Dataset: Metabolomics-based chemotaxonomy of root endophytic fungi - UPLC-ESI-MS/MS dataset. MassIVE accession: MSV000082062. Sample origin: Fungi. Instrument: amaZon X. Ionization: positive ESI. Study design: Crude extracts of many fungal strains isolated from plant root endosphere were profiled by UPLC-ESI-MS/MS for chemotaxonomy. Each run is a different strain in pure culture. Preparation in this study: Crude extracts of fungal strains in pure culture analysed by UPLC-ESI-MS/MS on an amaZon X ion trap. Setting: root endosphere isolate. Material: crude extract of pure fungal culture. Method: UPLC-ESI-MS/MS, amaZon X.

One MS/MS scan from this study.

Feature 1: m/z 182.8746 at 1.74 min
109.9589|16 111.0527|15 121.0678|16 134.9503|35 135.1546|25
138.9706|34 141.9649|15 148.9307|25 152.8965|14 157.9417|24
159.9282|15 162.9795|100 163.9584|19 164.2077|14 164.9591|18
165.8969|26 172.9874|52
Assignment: Likely inorganic or metal-containing ion.
